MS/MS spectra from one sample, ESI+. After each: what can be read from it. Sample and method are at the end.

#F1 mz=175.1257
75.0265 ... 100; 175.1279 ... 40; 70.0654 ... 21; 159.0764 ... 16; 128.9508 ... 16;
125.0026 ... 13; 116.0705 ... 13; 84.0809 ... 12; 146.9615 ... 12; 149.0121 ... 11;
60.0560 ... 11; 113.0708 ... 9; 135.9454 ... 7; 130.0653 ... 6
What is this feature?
Ion formula probably C8H19N2S+. Eluted at 1.1 min.
Assigned peaks: m/z 175.1279 precursor; m/z 84.0809 C5H10N+ (C3H9NS lost); m/z 75.0265 C3H7S+; m/z 70.0654 C4H8N+

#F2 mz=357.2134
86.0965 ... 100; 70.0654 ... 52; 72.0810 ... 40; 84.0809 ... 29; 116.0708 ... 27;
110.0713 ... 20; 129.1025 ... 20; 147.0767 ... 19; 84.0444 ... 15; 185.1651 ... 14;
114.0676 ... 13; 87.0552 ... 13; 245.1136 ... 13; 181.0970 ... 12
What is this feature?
Tentatively Gln-Leu-Pro, CC(C)CC(NC(=O)C(N)CCC(N)=O)C(=O)N1CCCC1C(=O)O or a related isomer (C16H28N4O5, [M+H]+). Eluted at 1.1 min.
Assigned peaks: m/z 245.1136 C10H17N2O5+; m/z 185.1651 C10H21N2O+; m/z 181.0970 C9H13N2O2+; m/z 147.0767 C5H11N2O3+; m/z 129.1025 C6H13N2O+; m/z 116.0708 C5H10NO2+; m/z 110.0713 C5H8N3+; m/z 87.0552 C3H7N2O+; m/z 86.0965 C5H12N+; m/z 84.0809 C5H10N+; m/z 84.0444 C4H6NO+; m/z 72.0810 C4H10N+; m/z 70.0654 C4H8N+

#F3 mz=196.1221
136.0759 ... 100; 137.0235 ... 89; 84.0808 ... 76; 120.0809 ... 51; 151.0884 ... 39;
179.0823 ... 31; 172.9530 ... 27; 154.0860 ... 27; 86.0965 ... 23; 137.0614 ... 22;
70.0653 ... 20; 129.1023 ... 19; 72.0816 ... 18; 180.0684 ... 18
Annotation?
Fragments with one fitting formula: 86.0965 C5H12N+, 72.0816 C4H10N+. Often a marker: 86.0965 (leucine or isoleucine immonium); isomers are possible. Formula: undetermined. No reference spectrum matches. Eluted at 1.1 min.

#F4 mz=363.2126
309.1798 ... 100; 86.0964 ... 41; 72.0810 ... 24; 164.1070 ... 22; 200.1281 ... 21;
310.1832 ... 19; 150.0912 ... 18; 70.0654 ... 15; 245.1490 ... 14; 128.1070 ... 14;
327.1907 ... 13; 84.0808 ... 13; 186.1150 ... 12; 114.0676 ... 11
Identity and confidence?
C16H31N2O7+; most likely C16H30N2O7 as [M+H]+. No structure assigned. Eluted at 1.2 min.
Assigned peaks: m/z 327.1907 C16H27N2O5+ (2 H2O lost); m/z 309.1798 C16H25N2O4+ (3 H2O lost); m/z 245.1490 C11H21N2O4+; m/z 200.1281 C10H18NO3+; m/z 164.1070 C10H14NO+; m/z 150.0912 C9H12NO+; m/z 128.1070 C7H14NO+; m/z 86.0964 C5H12N+; m/z 84.0808 C5H10N+; m/z 72.0810 C4H10N+; m/z 70.0654 C4H8N+

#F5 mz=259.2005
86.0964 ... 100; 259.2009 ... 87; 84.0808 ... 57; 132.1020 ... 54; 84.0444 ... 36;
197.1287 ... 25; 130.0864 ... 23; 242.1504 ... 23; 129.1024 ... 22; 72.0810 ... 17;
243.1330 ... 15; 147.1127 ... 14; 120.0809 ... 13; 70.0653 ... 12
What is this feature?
C13H27N2O3+; most likely C13H26N2O3 as [M+H]+. No structure assigned. Class: Carboxylic acids and derivatives. Eluted at 1.2 min.
Assigned peaks: m/z 259.2009 precursor; m/z 197.1287 C10H17N2O2+ (C3H10O lost); m/z 147.1127 C6H15N2O2+; m/z 132.1020 C6H14NO2+; m/z 130.0864 C6H12NO2+; m/z 129.1024 C6H13N2O+; m/z 120.0809 C8H10N+; m/z 86.0964 C5H12N+; m/z 84.0808 C5H10N+; m/z 84.0444 C4H6NO+; m/z 72.0810 C4H10N+; m/z 70.0653 C4H8N+

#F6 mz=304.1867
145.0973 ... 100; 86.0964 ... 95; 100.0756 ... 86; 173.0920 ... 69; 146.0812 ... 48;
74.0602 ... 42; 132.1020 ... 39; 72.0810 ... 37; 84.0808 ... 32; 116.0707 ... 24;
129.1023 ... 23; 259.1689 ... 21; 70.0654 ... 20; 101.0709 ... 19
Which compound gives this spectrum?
C13H26N3O5+; most likely C13H25N3O5 as [M+H]+. No structure assigned. Eluted at 1.2 min.
Assigned peaks: m/z 173.0920 C7H13N2O3+; m/z 146.0812 C6H12NO3+; m/z 145.0973 C6H13N2O2+; m/z 132.1020 C6H14NO2+; m/z 129.1023 C6H13N2O+; m/z 116.0707 C5H10NO2+; m/z 101.0709 C4H9N2O+; m/z 100.0756 C5H10NO+; m/z 86.0964 C5H12N+; m/z 84.0808 C5H10N+; m/z 74.0602 C3H8NO+; m/z 72.0810 C4H10N+; m/z 70.0654 C4H8N+

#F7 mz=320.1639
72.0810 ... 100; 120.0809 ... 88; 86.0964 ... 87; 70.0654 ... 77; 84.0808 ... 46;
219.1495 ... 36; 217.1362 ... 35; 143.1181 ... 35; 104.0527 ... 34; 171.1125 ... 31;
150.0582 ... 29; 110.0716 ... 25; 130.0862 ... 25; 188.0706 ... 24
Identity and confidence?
Formula candidates: C13H26N3O4S+, score 0.65. Top candidate: [M+H]+ of C13H25N3O4S. Under C13H26N3O4S+: peaks explained: 219.1495 C13H19N2O+, 217.1362 C10H21N2OS+, 171.1125 C8H15N2O2+, 150.0582 C5H12NO2S+, 143.1181 C7H15N2O+, 130.0862 C6H12NO2+, 120.0809 C8H10N+, 110.0716 C5H8N3+, 104.0527 C4H10NS+, 86.0964 C5H12N+, 84.0808 C5H10N+, 72.0810 C4H10N+, 70.0654 C4H8N+. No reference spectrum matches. Eluted at 1.2 min.

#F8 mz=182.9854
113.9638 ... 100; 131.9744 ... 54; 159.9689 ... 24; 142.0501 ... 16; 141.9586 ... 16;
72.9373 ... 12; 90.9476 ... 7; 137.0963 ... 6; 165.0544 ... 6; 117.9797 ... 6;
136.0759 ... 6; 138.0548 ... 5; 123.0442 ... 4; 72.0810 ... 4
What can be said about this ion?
Reads as inorganic or metal-containing ion. Eluted at 1.2 min.

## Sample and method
Source: Mus musculus
Acquired on: Q-Exactive
Preparation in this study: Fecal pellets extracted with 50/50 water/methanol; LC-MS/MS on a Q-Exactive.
Sample metadata: treatment: room air control; cage: 11; time: collection 1; extract: 50/50 water/methanol; material: feces; genotype: LDLR knockout; setting: On counter; medium: high-fat diet; dose: 4 weeks; latitude and longitude as deposited: 32.84 N, 117.26 W
Study: Mouse Fecal Metabolites
